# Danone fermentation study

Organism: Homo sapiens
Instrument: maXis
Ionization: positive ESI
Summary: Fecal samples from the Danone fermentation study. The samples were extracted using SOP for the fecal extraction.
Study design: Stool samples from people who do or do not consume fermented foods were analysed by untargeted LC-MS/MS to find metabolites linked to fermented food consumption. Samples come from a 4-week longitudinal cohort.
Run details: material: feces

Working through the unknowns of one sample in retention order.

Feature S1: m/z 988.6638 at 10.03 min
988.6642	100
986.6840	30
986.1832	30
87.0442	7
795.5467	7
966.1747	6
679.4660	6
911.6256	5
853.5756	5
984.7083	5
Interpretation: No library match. No confident formula. Small ions: 87.0442 C4H7O2+.

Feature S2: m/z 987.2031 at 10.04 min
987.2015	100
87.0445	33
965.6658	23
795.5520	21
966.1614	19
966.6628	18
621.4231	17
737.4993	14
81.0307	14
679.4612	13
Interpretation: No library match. No confident formula. Small ions: 87.0445 C4H7O2+.

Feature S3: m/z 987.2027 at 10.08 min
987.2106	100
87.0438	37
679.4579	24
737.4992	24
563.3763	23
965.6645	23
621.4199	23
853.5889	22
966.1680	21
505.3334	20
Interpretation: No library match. No confident formula. Small ions: 87.0438 C4H7O2+.

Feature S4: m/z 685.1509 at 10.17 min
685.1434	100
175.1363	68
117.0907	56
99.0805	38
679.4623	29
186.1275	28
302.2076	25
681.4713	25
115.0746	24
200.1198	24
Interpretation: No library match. No confident formula. Small ions: 117.0907 C6H13O2+, 99.0805 C6H11O+.

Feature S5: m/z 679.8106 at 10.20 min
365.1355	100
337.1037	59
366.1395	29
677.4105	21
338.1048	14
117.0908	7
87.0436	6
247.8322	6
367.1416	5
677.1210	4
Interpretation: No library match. No confident formula. Small ions: 117.0908 C6H13O2+, 87.0436 C4H7O2+.

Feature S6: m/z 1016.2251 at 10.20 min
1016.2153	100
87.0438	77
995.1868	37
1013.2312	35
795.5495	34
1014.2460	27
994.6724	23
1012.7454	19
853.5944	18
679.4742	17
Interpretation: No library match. No confident formula. Small ions: 87.0438 C4H7O2+.

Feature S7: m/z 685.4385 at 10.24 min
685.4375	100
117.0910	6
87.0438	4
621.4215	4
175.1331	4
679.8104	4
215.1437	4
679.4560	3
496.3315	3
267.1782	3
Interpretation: Best ion formula, uncertain: C42H63NaO4P+. Another ion of the same compound would help confirm this.

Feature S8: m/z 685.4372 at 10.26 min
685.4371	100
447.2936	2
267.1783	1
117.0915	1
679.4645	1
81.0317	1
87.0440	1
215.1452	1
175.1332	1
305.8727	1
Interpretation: Best ion formula, uncertain: C42H63NaO4P+. Another ion of the same compound would help confirm this.
